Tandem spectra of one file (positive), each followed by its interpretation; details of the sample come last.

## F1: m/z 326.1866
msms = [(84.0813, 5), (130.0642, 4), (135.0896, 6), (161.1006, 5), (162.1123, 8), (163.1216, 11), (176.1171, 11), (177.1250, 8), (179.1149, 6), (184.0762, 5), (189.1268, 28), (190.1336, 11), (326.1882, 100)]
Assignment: Main product ions: 190.1336 C11H16N3+, 189.1268 C13H17O+, 176.1171 C10H14N3+. Ion formula probably C19H24N3O2+. (p = 0.66). Retention time: 4.5 min.

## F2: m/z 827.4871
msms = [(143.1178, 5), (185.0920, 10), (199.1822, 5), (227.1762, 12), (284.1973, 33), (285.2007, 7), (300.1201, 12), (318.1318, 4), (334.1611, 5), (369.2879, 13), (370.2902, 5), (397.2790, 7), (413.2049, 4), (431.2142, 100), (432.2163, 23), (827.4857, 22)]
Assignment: Fragment formulas: 284.1973 C14H26N3O3+, 227.1762 C12H23N2O2+, 185.0920 C8H13N2O3+, 143.1178 C7H15N2O+. Ion formula probably C38H67N8O12+. (p = 0.69). Retention time: 4.5 min.

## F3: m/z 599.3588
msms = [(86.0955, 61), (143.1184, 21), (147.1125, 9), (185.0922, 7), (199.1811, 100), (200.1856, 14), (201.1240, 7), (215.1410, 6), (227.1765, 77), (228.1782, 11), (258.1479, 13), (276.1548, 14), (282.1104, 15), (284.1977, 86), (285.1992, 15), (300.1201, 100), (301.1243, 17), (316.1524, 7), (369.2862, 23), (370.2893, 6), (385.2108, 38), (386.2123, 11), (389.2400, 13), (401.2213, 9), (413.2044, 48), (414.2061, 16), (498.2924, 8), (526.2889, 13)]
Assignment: By mass alone: 147.1125 C6H15N2O2+, 143.1184 C7H15N2O+, 86.0955 C5H12N+. Possible markers: 86.0955 (leucine or isoleucine immonium). Retention time: 4.4 min.

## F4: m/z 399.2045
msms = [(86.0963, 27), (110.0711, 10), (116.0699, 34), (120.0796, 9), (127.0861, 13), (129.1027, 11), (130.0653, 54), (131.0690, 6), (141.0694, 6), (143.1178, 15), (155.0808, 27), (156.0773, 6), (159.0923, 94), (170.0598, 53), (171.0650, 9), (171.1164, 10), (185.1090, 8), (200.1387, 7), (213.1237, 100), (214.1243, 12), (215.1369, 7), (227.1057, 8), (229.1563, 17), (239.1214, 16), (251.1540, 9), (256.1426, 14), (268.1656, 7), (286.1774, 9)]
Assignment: Main product ions: 213.1237 C10H17N2O3+, 170.0598 C11H8NO+, 159.0923 C10H11N2+, 155.0808 C7H11N2O2+, 130.0653 C9H8N+, 116.0699 C5H10NO2+. [M+H]+ of C21H26N4O4; probably NC(Cc1c[nH]c2ccccc12)C(=O)N1CCCC1C(=O)N1CCCC1C(=O)O or a near isomer. (p = 0.72). Retention time: 4.1 min.
Ranked candidates for C21H26N4O4 [M+H]+: NC(Cc1c[nH]c2ccccc12)C(=O)N1CCCC1C(=O)N1CCCC1C(=O)O 0.72 | not listed 0.28

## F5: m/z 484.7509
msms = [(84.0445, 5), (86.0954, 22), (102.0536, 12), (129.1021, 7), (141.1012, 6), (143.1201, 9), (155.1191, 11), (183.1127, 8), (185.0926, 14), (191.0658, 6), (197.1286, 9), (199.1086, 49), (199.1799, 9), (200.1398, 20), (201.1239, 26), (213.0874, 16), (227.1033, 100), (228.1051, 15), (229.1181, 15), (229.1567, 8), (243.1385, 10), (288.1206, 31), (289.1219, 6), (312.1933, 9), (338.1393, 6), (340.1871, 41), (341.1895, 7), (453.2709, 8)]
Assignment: By mass alone: 86.0954 C5H12N+, 84.0445 C4H6NO+. Possible markers: 86.0954 (leucine or isoleucine immonium). Retention time: 4.0 min.

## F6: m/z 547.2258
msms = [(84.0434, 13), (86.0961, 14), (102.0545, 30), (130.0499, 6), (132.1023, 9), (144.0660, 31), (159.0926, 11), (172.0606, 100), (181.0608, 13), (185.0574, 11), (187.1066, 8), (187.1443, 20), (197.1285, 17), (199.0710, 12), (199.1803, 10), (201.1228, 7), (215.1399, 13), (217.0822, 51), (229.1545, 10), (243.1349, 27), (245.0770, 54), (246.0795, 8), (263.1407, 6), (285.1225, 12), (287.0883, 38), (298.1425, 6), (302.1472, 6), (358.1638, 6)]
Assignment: By mass alone: 144.0660 C6H10NO3+, 132.1023 C6H14NO2+, 130.0499 C5H8NO3+, 102.0545 C4H8NO2+, 86.0961 C5H12N+, 84.0434 C4H6NO+. Retention time: 3.9 min.

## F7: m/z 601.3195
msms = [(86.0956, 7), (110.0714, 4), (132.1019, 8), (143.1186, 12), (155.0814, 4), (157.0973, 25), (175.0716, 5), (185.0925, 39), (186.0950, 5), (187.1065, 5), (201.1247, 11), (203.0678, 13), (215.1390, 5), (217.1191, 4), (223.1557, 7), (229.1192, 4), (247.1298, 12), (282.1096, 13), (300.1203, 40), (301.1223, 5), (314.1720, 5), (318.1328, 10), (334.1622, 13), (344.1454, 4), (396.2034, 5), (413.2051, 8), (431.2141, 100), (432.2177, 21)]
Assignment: By mass alone: 143.1186 C7H15N2O+, 86.0956 C5H12N+. Retention time: 3.9 min.

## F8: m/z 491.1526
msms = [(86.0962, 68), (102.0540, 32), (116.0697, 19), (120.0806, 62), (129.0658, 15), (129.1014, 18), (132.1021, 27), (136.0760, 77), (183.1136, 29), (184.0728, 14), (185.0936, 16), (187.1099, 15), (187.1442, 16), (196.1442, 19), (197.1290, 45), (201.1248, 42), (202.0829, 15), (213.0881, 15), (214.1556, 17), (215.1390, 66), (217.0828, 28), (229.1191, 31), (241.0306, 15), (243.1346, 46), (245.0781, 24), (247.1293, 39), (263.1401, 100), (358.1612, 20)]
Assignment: By mass alone: 136.0760 C8H10NO+, 132.1021 C6H14NO2+, 129.0658 C5H9N2O2+, 120.0806 C8H10N+, 116.0697 C5H10NO2+, 102.0540 C4H8NO2+, 86.0962 C5H12N+. Possible markers: 136.0760 (tyrosine immonium), 120.0806 (phenylalanine immonium). Retention time: 3.8 min.

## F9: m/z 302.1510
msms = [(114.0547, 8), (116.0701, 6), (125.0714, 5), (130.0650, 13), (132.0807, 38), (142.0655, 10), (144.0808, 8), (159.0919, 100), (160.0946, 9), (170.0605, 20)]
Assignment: Fragment formulas: 170.0605 C11H8NO+, 159.0919 C10H11N2+, 142.0655 C10H8N+, 132.0807 C9H10N+, 130.0650 C9H8N+, 114.0547 C5H8NO2+. [M+H]+ of C16H19N3O3; probably trp-pro, NC(Cc1c[nH]c2ccccc12)C(=O)N1CCCC1C(=O)O or a near isomer. Likely class: Carboxylic acids and derivatives. (p = 0.85). Retention time: 3.9 min.
Ranked candidates for C16H19N3O3 [M+H]+: trp-pro, NC(Cc1c[nH]c2ccccc12)C(=O)N1CCCC1C(=O)O 0.85 | not listed 0.15

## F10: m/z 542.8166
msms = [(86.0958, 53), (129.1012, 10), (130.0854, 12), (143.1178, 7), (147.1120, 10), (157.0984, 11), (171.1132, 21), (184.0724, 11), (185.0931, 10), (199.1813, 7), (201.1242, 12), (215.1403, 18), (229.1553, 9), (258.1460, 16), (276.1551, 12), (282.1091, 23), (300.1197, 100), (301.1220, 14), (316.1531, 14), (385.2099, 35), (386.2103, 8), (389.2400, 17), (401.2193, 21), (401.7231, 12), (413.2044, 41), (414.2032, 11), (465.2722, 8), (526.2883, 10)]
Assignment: By mass alone: 147.1120 C6H15N2O2+, 86.0958 C5H12N+. Retention time: 4.1 min.

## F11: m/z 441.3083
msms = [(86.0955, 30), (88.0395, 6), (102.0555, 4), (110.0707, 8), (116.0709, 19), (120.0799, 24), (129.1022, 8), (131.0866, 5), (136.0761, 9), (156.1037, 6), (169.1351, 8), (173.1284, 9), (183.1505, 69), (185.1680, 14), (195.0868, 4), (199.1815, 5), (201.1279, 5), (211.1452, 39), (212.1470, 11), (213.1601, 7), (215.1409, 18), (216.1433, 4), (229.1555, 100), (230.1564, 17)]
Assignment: Fragments: 229.1555 C11H21N2O3+, 211.1452 C11H19N2O2+, 120.0799 C8H10N+, 86.0955 C5H12N+. Ion C22H41N4O5+, likely [M+H]+ of C22H40N4O5; structure open. (p = 0.87). Retention time: 4.2 min.

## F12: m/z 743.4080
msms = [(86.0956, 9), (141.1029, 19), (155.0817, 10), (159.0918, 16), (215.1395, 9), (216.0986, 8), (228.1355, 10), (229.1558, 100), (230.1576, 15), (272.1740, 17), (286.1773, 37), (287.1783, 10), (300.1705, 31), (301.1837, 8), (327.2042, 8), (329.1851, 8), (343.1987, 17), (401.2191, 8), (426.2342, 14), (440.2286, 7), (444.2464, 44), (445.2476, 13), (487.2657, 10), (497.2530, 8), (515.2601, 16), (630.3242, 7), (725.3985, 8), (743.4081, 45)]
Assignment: By mass alone: 159.0918 C10H11N2+, 141.1029 C7H13N2O+, 86.0956 C5H12N+. Possible markers: 159.0918 (tryptophan immonium). Retention time: 4.3 min.

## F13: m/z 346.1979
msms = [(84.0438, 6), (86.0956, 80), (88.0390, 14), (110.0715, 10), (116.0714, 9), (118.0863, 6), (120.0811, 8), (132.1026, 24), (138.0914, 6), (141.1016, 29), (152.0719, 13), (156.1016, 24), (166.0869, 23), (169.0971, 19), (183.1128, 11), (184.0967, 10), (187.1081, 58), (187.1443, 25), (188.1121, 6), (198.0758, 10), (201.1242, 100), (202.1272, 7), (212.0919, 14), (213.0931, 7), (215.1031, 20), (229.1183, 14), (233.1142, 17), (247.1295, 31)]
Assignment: Fragments: 201.1242 C9H17N2O3+, 86.0956 C5H12N+. Ion C15H28N3O6+, likely [M+H]+ of C15H27N3O6; structure open. (p = 0.98). Retention time: 3.7 min.
Ranked candidates for C15H27N3O6 [M+H]+: Val-Asp-Leu, CC(C)CC(NC(=O)C(CC(=O)O)NC(=O)C(N)C(C)C)C(=O)O 0.11 | not listed 0.89

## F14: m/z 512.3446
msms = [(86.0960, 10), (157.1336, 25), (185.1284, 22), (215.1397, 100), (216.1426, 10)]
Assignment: Fragment formulas: 215.1397 C10H19N2O3+, 185.1284 C9H17N2O2+, 157.1336 C8H17N2O+. Ion C25H46N5O6+, likely [M+H]+ of C25H45N5O6; structure open. Likely class: Polypeptides. (p = 0.74). Retention time: 4.3 min.
Ranked candidates for C25H45N5O6 [M+H]+: CCC(C)C(NC(=O)C(C)N)C(=O)NC(CC(C)C)C(=O)N1CCCC1C(=O)NC(C(=O)O)C(C)C (in silico) 0.04 | CC(C)CC(NC(=O)C(C)N)C(=O)NC(CC(C)C)C(=O)N1CCCC1C(=O)NC(C(=O)O)C(C)C (in silico) 0.04 | CCC(C)C(NC(=O)C(C)N)C(=O)NC(C(=O)N1CCCC1C(=O)NC(C(=O)O)C(C)C)C(C)CC (in silico) 0.03 | not listed 0.89

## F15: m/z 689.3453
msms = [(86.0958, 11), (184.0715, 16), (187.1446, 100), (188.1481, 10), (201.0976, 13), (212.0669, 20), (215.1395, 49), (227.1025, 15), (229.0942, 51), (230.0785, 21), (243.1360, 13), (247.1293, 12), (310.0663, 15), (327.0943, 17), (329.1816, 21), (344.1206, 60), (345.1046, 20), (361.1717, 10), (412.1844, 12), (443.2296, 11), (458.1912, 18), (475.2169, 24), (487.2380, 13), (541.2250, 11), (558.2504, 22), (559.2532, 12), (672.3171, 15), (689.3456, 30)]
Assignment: Precursor loses NH3 to 672.3171. Fragment formulas: 344.1206 C12H18N5O7+, 215.1395 C10H19N2O3+, 187.1446 C9H19N2O2+. Ion C28H49N8O12+, likely [M+H]+ of C28H48N8O12; structure open. (p = 0.77). Retention time: 3.7 min.

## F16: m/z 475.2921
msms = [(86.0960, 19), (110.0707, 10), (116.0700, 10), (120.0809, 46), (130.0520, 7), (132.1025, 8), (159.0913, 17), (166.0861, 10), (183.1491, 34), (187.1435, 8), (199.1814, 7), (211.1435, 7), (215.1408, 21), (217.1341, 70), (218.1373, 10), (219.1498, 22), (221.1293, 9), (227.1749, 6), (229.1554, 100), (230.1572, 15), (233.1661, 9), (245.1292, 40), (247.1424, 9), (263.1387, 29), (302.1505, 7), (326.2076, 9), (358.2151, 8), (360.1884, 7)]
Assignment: Assigned ions: 263.1387 C14H19N2O3+, 245.1292 C14H17N2O2+, 229.1554 C11H21N2O3+, 217.1341 C13H17N2O+, 183.1491 C10H19N2O+, 120.0809 C8H10N+. Ion formula probably C25H39N4O5+. (p = 0.68). Retention time: 4.3 min.
Ranked candidates for C25H38N4O5 [M+H]+: CCC(C)C(NC(=O)C1CCCN1C(=O)C(N)Cc1ccccc1)C(=O)NC(C(=O)O)C(C)C 0.21 | CCC(C)C(NC(=O)C(Cc1ccccc1)NC(=O)C1CCCN1)C(=O)NC(C(=O)O)C(C)C 0.04 | not listed 0.75

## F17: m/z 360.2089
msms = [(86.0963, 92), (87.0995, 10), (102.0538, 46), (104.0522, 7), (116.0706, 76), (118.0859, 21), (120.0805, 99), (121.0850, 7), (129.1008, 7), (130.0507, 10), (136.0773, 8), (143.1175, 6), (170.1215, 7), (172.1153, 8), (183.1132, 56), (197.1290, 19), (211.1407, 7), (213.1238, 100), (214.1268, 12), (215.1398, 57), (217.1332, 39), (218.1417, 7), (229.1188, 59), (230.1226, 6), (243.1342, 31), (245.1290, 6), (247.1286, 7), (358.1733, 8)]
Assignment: By mass alone: 120.0805 C8H10N+, 118.0859 C5H12NO2+, 116.0706 C5H10NO2+, 86.0963 C5H12N+. Possible markers: 120.0805 (phenylalanine immonium), 86.0963 (leucine or isoleucine immonium). Retention time: 3.8 min.

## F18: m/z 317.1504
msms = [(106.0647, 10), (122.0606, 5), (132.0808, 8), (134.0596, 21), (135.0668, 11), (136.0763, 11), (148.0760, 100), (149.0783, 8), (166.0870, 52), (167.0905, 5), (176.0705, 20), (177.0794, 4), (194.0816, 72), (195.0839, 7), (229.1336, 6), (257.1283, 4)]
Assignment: Main product ions: 194.0816 C10H12NO3+, 176.0705 C10H10NO2+, 166.0870 C9H12NO2+, 148.0760 C9H10NO+, 136.0763 C8H10NO+, 134.0596 C8H8NO+. Ion C17H21N2O4+, likely [M+H]+ of C17H20N2O4; structure open. (p = 0.86). Retention time: 4.6 min.
Ranked candidates for C17H20N2O4 [M+H]+: Cc1c(C=O)[nH]c(Cc2[nH]c(C=O)c(C)c2CCC(=O)O)c1C (in silico) 0.13 | Cc1c(C=O)[nH]c(Cc2[nH]c(C=O)c(CCC(=O)O)c2C)c1C (in silico) 0.03 | not listed 0.84

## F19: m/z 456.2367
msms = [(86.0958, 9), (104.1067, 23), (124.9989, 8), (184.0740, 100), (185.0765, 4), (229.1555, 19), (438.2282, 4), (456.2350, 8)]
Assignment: A weak lead: LPC 11:1;O2, C19H38NO9P, [M+H]+. (p = 0.74). Retention time: 4.4 min.

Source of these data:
Organism or sample type: Kyphosus hawaiiensis
Acquired on: maXis
Preparation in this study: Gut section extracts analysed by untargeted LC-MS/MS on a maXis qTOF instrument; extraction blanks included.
This injection: treatment: Gracilaria diet; setting: farmed; material: gut (foregut or midgut)
Project: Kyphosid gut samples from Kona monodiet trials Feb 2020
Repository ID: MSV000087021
